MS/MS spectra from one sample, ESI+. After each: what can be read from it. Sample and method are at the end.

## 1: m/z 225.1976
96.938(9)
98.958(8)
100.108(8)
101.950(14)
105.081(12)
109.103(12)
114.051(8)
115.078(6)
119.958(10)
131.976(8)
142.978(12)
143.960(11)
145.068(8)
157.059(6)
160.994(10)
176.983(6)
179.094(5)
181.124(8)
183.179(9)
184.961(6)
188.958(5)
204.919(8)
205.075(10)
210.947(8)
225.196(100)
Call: Tentative composition C13H25N2O+. A better scan would help confirm this. Retention 401 s.

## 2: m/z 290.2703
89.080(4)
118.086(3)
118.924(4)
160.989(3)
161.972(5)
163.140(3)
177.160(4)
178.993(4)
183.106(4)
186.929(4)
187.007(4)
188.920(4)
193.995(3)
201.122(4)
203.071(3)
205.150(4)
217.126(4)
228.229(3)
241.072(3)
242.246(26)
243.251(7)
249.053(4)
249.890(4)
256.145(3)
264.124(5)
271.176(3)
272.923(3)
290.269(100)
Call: Tentative composition C16H36NO3+. A better scan would help confirm this. Retention 430 s.

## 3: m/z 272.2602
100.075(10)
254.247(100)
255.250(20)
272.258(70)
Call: Likely formula C16H33NO2 ([M+H]+, ion C16H34NO2+). Estimated probability 0.81. Retention 437 s.
Annotated peaks: 272.258 precursor; 254.247 C16H32NO+; 100.075 C5H10NO+
Chance of each structure for C16H33NO2 [M+H]+: CCCCCCCCCCCCN1CCOC(O)C1 (in silico), p=11%; other, p=89%

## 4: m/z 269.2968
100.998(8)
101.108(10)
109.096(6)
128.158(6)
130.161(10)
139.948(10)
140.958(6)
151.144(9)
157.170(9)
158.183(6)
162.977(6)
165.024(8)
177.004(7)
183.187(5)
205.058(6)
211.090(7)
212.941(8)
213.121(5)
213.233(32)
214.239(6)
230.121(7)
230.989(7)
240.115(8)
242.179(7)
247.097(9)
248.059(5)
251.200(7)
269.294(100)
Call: Precursor loses C4H8 to 213.233. Low-mass fragments fit 157.170 C9H21N2+, 101.108 C5H13N2+. No formula scored well. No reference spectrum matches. Retention 452 s.

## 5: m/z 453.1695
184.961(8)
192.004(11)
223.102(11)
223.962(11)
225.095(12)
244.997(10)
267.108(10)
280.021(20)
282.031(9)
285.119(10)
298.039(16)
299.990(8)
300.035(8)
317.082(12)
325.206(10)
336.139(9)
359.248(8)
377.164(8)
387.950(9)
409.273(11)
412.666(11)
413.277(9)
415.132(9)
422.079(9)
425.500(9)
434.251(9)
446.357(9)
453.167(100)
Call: Tentative composition C22H31KNaO6+. This ion alone may not settle the call. Some main peaks are unassigned, so the spectrum may be mixed. Retention 481 s.

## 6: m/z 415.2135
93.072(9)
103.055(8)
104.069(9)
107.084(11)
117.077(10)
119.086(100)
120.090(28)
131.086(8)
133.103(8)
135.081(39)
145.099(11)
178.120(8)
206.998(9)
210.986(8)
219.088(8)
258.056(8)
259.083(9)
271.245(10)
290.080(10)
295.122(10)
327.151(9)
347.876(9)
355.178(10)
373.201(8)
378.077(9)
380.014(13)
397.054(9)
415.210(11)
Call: Likely formula C22H32O6 ([M+Na]+, ion C22H32NaO6+). Estimated probability 0.82. Retention 481 s.
Annotated peaks: 415.210 precursor; 219.088 C9H15O6+; 135.081 C9H11O+; 131.086 C10H11+; 119.086 C9H11+; 103.055 C8H7+
Chance of each structure for C22H32O6 [M+Na]+: CC(=O)OC1(C)C(OC(=O)C2(C)OC2C)CCC2(C)CC(=O)C(=C(C)C)CC21, p=21%; other, p=79%

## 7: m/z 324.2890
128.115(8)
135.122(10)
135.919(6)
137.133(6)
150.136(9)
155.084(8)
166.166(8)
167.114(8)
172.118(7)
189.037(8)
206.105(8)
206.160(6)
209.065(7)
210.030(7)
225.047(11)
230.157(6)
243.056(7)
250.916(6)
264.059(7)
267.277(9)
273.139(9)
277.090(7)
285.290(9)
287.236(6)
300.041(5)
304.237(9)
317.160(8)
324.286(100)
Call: Tentative composition C18H39NNaO2+. This ion alone may not settle the call. Retention 485 s.

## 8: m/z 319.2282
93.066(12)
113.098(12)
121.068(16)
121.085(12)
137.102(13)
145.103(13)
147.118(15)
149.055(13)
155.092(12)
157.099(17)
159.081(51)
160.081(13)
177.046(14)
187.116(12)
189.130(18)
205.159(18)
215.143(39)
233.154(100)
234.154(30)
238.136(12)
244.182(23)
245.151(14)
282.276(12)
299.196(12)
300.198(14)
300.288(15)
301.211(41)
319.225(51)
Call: Ion formula C20H31O3+; adduct and structure open. Retention 486 s.

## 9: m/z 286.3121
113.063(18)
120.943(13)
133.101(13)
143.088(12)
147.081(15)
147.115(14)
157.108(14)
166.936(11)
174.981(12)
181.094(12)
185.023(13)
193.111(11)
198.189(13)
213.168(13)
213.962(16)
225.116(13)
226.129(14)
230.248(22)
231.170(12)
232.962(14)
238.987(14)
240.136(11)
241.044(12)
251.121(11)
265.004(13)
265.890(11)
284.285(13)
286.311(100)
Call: Tentative composition C18H40NO+. A better scan would help confirm this. Some main peaks are unassigned, so the spectrum may be mixed. Retention 486 s.

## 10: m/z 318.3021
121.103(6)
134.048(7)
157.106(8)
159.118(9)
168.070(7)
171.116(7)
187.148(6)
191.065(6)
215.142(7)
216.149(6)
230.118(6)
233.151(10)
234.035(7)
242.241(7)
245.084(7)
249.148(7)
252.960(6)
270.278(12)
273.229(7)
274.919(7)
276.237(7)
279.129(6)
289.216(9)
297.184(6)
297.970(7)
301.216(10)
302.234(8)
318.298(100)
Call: Tentative composition C18H40NO3+. Retention 492 s.

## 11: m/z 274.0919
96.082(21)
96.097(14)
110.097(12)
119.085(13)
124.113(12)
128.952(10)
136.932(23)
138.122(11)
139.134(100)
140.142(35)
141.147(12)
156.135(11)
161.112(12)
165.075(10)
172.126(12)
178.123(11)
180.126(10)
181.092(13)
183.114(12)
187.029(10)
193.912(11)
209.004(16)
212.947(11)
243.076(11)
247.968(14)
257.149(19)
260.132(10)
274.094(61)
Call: Low-mass fragments fit 110.097 C7H12N+, 96.082 C6H10N+. No formula scored well. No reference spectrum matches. Retention 493 s.

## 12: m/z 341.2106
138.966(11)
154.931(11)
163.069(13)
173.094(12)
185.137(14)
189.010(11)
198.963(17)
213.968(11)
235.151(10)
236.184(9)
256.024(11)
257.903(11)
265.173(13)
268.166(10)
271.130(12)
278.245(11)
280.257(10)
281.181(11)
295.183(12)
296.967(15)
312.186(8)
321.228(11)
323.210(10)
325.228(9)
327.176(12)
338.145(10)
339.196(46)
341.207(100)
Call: Tentative composition C20H30NaO3+. This ion alone may not settle the call. Retention 493 s.

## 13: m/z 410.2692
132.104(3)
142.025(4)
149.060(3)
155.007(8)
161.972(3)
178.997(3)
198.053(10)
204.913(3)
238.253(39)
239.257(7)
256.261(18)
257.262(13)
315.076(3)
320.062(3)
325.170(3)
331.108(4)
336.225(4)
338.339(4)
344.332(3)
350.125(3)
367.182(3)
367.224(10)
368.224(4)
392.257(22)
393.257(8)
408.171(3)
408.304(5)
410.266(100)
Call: Tentative composition C19H41NO6P+. Estimated probability 0.59. Retention 504 s.
Annotated peaks: 410.266 precursor; 392.257 C19H39NO5P+; 367.224 C17H36O6P+; 256.261 C16H34NO+; 238.253 C16H32N+; 149.060 C9H9O2+; 142.025 C2H9NO4P+

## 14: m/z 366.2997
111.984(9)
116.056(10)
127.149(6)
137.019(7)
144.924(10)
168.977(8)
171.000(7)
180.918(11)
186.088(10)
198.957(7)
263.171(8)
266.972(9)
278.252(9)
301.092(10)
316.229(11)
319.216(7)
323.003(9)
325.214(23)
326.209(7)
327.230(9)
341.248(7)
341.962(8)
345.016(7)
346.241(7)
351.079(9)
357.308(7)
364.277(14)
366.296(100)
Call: Tentative composition C20H41NNaO3+. This ion alone may not settle the call. Retention 525 s.

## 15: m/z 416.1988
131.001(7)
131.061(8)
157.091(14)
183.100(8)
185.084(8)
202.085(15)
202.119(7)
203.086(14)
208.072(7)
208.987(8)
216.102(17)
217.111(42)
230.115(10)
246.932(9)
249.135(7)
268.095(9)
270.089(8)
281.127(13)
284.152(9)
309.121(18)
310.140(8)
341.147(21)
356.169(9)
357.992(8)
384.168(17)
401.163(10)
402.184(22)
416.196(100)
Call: Tentative composition C25H26N3O3+. Estimated probability 0.58. Retention 528 s.
Annotated peaks: 416.196 precursor; 402.184 C24H24N3O3+; 384.168 C24H22N3O2+; 310.140 C19H20NO3+; 309.121 C18H17N2O3+; 281.127 C17H17N2O2+; 268.095 C16H14NO3+; 230.115 C14H16NO2+; 216.102 C13H14NO2+; 208.072 C9H10N3O3+; 203.086 C16H11+; 202.119 C8H16N3O3+; 202.085 C12H12NO2+; 183.100 C10H15O3+; 131.061 C8H7N2+
Chance of each structure for C25H25N3O3 [M+H]+: COC(=O)c1ccc2c(c1)C(C)(C)C(=CC=C1C(=O)N(c3ccccc3)N=C1C)N2C, p=7%; COC(=O)c1ccc2c(c1)N(C)C(=CC=C1C(=O)N(c3ccccc3)N=C1C)C2(C)C, p=6%; other, p=87%

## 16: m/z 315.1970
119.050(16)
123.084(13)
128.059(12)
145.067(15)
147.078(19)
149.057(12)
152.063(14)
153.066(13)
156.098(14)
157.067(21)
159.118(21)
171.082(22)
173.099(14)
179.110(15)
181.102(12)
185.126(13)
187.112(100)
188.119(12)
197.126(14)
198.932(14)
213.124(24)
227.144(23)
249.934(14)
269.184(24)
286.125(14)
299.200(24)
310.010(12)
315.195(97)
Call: [M+H]+ of C20H26O3; a weak lead is CC(C)c1ccc2c(c1)C(=O)CC1C(C)(C(=O)O)CCCC21C or something close to it. Retention 529 s.

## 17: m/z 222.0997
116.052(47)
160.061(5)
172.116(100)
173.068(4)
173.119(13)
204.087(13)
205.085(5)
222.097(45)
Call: Tentative composition C9H20NOS2+. Estimated probability 0.71. Retention 532 s.
Annotated peaks: 222.097 precursor; 204.087 C9H18NS2+; 172.116 C9H18NS+; 116.052 C5H10NS+
Chance of each structure for C9H19NOS2 [M+H]+: hydroxy N,N-dibutylcarbamodithioate, CCCCN(CCCC)C(=S)SO, p=53%; other, p=47%

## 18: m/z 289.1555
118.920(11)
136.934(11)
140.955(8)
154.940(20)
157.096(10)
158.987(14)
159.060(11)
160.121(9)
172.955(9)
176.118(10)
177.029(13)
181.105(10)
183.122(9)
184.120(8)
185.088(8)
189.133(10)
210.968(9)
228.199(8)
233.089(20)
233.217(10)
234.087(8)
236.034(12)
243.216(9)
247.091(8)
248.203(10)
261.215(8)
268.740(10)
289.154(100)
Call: Tentative composition C12H27NaO4P+. A better scan would help confirm this. Retention 534 s.

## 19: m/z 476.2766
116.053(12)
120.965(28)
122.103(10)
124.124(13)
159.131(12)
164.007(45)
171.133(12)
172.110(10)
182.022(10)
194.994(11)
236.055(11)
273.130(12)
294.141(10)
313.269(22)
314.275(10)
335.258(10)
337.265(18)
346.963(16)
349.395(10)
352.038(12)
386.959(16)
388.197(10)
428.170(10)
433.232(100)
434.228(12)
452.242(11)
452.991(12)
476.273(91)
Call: A weak lead: PE O-16:0, C21H44NO7P, [M+Na]+. Estimated probability 0.65. Retention 534 s.
Annotated peaks: 476.273 precursor; 434.228 C18H38NNaO7P+; 433.232 C19H39NaO7P+; 294.141 C10H26NNaO5P+; 164.007 C2H8NNaO4P+

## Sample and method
Organism: Fusobacterium nucleatum
Acquired on: maXis
Preparation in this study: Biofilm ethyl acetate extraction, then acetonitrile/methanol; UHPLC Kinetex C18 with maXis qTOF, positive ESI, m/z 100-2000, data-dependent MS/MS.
Sample metadata: material: biofilm extract
Title: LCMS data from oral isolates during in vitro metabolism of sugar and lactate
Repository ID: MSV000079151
